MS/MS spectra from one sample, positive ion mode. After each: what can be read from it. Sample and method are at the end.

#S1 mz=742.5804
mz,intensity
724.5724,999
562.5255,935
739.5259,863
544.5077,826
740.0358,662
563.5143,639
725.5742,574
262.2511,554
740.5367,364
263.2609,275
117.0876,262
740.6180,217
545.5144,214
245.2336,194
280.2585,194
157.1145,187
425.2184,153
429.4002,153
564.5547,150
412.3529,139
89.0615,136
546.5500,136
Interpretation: C42H80NO9+; most likely C42H79NO9 as [M+H]+. No structure assigned. (p = 0.75). Elutes at 6.5 min.
Peaks: 724.5724: C42H78NO8+ (H2O lost); 563.5143: C40H67O+; 545.5144: C33H69O5+; 544.5077: C36H66NO2+; 262.2511: C18H32N+

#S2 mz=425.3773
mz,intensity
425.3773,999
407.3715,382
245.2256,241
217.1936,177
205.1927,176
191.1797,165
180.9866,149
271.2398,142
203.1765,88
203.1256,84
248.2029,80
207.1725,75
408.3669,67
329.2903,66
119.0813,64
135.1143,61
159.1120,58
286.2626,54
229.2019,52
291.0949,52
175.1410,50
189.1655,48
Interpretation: Ion formula probably C30H49O+. Elutes at 6.5 min.

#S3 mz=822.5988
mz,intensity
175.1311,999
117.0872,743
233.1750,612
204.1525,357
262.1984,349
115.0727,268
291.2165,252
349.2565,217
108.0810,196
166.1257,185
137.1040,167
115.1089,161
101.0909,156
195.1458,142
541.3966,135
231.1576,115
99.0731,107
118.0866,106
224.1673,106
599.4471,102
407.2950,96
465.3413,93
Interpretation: Small ions: 118.0866 C5H12NO2+, 108.0810 C7H10N+. No formula scored well. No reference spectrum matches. Elutes at 6.5 min.

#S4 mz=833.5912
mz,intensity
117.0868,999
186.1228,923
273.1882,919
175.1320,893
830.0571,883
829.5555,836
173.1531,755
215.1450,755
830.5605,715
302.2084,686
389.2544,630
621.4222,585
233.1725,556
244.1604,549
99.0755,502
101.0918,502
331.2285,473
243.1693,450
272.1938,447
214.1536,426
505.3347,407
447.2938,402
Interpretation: Ion formula probably C48H83NO8P+. What was isolated is the M+1 isotope of that ion. Elutes at 6.5 min.

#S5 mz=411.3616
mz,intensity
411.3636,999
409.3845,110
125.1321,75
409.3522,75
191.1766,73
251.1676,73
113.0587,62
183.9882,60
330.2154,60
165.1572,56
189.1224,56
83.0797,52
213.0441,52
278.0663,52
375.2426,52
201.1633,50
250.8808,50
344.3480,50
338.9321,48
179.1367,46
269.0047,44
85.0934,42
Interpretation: Ion formula probably C29H47O+. This scan alone may not settle the call. Elutes at 6.6 min.

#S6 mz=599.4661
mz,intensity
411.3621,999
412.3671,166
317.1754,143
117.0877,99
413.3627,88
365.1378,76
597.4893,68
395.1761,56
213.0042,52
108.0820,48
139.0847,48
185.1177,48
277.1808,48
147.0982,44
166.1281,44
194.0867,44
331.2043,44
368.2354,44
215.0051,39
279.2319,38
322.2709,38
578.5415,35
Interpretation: Ion formula probably C38H63O5+. This scan alone may not settle the call. (p = 0.72). Elutes at 6.6 min.
Ranked candidates for C38H62O5 [M+H]+: 10% CCC(CCC(C)C1CCC2C3C(=O)C=C4CC(OC(=O)CCCCCCCC(=O)O)CCC4(C)C3CCC12C)C(C)C (in silico); 90% other
Peaks: 413.3627: C25H49O4+; 411.3621: C29H47O+; 317.1754: C19H25O4+; 277.1808: C17H25O3+; 185.1177: C10H17O3+

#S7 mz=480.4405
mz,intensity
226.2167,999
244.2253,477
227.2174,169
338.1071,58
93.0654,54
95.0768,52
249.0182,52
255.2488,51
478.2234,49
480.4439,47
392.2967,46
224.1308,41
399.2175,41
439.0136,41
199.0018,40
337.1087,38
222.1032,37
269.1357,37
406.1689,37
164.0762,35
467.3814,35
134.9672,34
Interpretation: Ion formula probably C30H58NO3+. (p = 0.60). Elutes at 6.6 min.
Peaks: 480.4439: C30H58NO3+ (precursor); 244.2253: C14H30NO2+; 226.2167: C14H28NO+

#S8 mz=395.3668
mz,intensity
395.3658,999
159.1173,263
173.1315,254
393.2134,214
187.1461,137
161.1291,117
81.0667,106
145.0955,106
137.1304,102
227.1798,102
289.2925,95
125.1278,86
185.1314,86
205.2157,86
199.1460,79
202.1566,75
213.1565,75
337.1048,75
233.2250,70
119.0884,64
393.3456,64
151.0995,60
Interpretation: Ion formula probably C29H47+. This scan alone may not settle the call. Elutes at 6.7 min.

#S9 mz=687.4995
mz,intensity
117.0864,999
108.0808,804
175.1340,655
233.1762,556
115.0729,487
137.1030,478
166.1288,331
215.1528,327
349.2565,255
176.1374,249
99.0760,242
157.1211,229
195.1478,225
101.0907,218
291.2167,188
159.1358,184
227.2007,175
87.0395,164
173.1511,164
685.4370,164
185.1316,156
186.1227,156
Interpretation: Small ions: 108.0808 C7H10N+. No formula scored well. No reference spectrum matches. Elutes at 6.8 min.

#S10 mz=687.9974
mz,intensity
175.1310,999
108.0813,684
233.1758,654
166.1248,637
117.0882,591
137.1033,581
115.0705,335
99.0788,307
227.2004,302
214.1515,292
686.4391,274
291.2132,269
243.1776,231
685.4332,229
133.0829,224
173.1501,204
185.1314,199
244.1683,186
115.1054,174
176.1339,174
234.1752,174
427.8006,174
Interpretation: Small ions: 108.0813 C7H10N+. No formula scored well. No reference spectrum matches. Elutes at 6.8 min.

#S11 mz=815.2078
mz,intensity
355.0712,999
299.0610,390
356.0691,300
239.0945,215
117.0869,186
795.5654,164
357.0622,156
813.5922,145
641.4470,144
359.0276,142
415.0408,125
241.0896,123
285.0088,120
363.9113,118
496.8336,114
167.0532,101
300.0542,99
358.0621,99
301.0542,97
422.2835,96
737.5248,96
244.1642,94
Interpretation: Likely siloxane background ion. This scan alone may not settle the call. (p = 0.93). Elutes at 6.8 min.

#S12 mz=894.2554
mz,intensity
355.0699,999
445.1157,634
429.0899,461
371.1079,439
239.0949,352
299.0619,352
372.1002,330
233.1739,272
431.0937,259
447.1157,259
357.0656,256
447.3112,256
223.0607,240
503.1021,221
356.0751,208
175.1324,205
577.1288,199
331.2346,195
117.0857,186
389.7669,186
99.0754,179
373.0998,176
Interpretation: Likely siloxane background ion. This scan alone may not settle the call. (p = 0.93). Elutes at 6.8 min.

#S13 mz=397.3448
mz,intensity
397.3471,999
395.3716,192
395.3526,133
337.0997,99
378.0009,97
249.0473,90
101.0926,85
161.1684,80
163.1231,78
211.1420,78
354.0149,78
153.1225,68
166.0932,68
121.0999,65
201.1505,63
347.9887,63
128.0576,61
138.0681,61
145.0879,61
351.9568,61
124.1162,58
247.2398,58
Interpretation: Ion formula probably C28H45O+. This scan alone may not settle the call. Elutes at 6.9 min.

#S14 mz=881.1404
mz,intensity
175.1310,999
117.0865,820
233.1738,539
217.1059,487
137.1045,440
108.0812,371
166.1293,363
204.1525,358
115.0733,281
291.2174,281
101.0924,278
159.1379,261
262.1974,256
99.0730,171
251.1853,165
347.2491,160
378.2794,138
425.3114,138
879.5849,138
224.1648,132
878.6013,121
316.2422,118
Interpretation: Small ions: 108.0812 C7H10N+. No formula scored well. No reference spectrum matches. Elutes at 6.9 min.

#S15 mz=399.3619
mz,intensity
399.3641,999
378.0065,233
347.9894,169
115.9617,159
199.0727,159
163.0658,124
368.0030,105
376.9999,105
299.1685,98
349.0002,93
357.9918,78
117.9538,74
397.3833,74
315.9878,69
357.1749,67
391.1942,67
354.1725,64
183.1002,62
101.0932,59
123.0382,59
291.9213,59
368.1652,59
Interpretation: Ion formula probably C28H47O+. This scan alone may not settle the call. Elutes at 7.0 min.

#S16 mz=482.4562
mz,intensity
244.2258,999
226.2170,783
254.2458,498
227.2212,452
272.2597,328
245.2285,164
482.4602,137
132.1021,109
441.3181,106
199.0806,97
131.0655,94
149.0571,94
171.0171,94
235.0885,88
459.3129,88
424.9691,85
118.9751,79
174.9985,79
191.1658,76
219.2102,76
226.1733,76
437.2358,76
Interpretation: C30H60NO3+; most likely C30H59NO3 as [M+H]+. No structure assigned. Class: Fatty Acyls. This scan alone may not settle the call. (p = 0.89). Elutes at 7.0 min.
Peaks: 482.4602: C30H60NO3+ (precursor); 272.2597: C16H34NO2+; 254.2458: C16H32NO+; 244.2258: C14H30NO2+; 226.2170: C14H28NO+; 219.2102: C16H27+; 132.1021: C6H14NO2+

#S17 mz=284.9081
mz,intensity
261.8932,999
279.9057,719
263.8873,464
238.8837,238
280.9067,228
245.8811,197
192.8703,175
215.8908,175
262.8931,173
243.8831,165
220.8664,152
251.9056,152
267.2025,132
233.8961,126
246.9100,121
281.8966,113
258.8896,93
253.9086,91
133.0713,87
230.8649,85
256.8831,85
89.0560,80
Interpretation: Likely inorganic or metal-containing ion. This scan alone may not settle the call. (p = 0.66). Elutes at 7.0 min.

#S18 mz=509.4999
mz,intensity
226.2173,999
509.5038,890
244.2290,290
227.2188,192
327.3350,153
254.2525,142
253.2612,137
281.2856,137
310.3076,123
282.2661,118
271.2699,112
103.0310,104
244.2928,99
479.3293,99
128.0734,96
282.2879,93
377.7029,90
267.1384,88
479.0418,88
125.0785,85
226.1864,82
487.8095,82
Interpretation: [M+H]+ of C32H64N2O2; a weak lead is N-[2-(tetradecanoylamino)ethyl]hexadecanamide, CCCCCCCCCCCCCCCC(=O)NCCNC(=O)CCCCCCCCCCCCC or something close to it. This scan alone may not settle the call. (p = 0.67). Elutes at 7.1 min.
Ranked candidates for C32H64N2O2 [M+H]+: 67% N-[2-(tetradecanoylamino)ethyl]hexadecanamide, CCCCCCCCCCCCCCCC(=O)NCCNC(=O)CCCCCCCCCCCCC; 33% other
Peaks: 509.5038: C32H65N2O2+ (precursor); 327.3350: C20H43N2O+; 310.3076: C20H40NO+; 281.2856: C19H37O+; 253.2612: C16H33N2+; 226.2173: C14H28NO+

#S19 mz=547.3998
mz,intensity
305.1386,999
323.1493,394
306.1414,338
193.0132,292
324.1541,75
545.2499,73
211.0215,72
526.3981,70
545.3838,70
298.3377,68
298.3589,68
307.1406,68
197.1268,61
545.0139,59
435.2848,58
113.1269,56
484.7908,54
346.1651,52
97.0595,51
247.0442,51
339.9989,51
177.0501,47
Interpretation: C33H55O6+; most likely C33H54O6 as [M+H]+. No structure assigned. This scan alone may not settle the call. (p = 0.88). Elutes at 7.2 min.
Ranked candidates for C33H54O6 [M+H]+: 26% Tris(2-ethylhexyl)trimellitate, CCCCC(CC)COC(=O)c1ccc(C(=O)OCC(CC)CCCC)c(C(=O)OCC(CC)CCCC)c1; 13% trioctyl benzene-1,2,4-tricarboxylate, CCCCCCCCOC(=O)c1ccc(C(=O)OCCCCCCCC)c(C(=O)OCCCCCCCC)c1; 13% tris(2-methylheptyl) benzene-1,2,4-tricarboxylate, CCCCCC(C)COC(=O)c1ccc(C(=O)OCC(C)CCCCC)c(C(=O)OCC(C)CCCCC)c1; 4% CCCCCC(C)COC(=O)c1ccc(C(=O)OCCC(C)CCCC)c(C(=O)OCCCCC(C)CC)c1; 3% trioctan-2-yl benzene-1,2,4-tricarboxylate, CCCCCCC(C)OC(=O)c1ccc(C(=O)OC(C)CCCCCC)c(C(=O)OC(C)CCCCCC)c1; 41% other
Peaks: 323.1493: C17H23O6+; 305.1386: C17H21O5+; 211.0215: C9H7O6+; 193.0132: C9H5O5+

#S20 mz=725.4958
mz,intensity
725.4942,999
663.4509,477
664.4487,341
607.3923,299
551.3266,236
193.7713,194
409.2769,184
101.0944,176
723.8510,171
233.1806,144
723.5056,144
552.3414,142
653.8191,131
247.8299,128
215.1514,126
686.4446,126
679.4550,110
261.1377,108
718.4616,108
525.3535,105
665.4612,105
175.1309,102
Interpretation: Losses from the precursor: C2H6O to 679.4550. No formula scored well. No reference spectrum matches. Elutes at 7.2 min.

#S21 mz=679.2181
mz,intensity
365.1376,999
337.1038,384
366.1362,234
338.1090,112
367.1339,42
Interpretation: Tentative formulas, best first: C27H39N2O18+ (score 0.25, explains 84%). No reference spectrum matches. Elutes at 7.3 min.

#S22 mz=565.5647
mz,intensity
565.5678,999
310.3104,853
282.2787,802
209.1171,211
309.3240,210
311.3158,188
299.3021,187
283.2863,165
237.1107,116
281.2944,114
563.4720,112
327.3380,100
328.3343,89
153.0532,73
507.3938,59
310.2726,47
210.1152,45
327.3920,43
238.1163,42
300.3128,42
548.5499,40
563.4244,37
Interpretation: [M+H]+ of C36H72N2O2; a weak lead is N-[2-(hexadecanoylamino)ethyl]octadecanamide, CCCCCCCCCCCCCCCCCC(=O)NCCNC(=O)CCCCCCCCCCCCCCC or something close to it. This scan alone may not settle the call. (p = 0.69). Elutes at 7.4 min.
Ranked candidates for C36H72N2O2 [M+H]+: 69% N-[2-(hexadecanoylamino)ethyl]octadecanamide, CCCCCCCCCCCCCCCCCC(=O)NCCNC(=O)CCCCCCCCCCCCCCC; 31% other
Peaks: 565.5678: C36H73N2O2+ (precursor); 327.3380: C20H43N2O+; 310.3104: C20H40NO+; 310.2726: C19H36NO2+; 309.3240: C20H41N2+; 299.3021: C18H39N2O+; 282.2787: C18H36NO+; 281.2944: C18H37N2+

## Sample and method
Organism or sample type: Homo sapiens
Acquired on: maXis
Clinical group: healthy
Material: skin
Study: DrugMetabolism
Keywords: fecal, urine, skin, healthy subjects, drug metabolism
